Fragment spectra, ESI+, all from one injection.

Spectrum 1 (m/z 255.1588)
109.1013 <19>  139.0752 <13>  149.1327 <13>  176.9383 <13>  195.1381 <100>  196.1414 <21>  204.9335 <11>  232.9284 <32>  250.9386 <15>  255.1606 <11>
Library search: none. No formula scored well. Small ions: 149.1327 C11H17+, 109.1013 C8H13+. Eluted at 8.4 min.

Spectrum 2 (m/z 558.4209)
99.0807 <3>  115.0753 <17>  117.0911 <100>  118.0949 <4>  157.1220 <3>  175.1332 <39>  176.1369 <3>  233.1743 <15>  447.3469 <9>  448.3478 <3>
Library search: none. No formula scored well. Small ions: 117.0911 C6H13O2+. Eluted at 8.4 min.

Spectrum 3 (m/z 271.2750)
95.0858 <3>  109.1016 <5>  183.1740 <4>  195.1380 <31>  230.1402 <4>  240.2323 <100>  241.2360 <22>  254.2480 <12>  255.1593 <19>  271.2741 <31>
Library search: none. No formula scored well. Eluted at 8.5 min.

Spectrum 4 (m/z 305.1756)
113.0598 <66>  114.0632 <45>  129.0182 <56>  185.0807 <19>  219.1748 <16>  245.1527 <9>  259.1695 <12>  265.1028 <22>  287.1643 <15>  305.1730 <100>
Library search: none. No formula scored well. Small ions: 113.0598 C6H9O2+. Eluted at 8.5 min.

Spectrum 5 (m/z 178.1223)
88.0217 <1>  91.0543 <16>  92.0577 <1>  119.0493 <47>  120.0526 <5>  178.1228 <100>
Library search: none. No formula scored well. Small ions: 91.0543 C7H7+. Often a marker: 91.0543 (benzyl or tropylium); isomers are possible. Eluted at 8.5 min.

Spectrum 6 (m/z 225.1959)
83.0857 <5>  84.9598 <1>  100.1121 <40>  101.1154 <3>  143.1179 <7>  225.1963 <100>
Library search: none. No formula scored well. Small ions: 100.1121 C6H14N+, 83.0857 C6H11+. Eluted at 8.6 min.

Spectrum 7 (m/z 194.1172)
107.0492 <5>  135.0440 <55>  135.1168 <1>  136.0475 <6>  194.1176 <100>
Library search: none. No formula scored well. Eluted at 8.6 min.

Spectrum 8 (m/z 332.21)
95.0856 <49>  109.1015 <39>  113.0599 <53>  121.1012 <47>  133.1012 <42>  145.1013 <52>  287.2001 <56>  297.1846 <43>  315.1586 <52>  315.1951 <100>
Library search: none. No formula scored well. Small ions: 145.1013 C11H13+, 133.1012 C10H13+, 121.1012 C9H13+, 113.0599 C6H9O2+, 109.1015 C8H13+, 95.0856 C7H11+. Eluted at 8.6 min.

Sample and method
Source given for the study: environmental samples
Mass spectrometer: Q Exactive
Preparation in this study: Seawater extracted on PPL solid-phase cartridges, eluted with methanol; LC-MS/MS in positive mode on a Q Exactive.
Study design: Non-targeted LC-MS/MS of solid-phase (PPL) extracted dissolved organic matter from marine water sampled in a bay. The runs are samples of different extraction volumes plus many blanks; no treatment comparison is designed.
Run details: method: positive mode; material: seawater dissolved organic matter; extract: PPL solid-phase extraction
Title: Marine DOM Hawaii K-Bay Survey
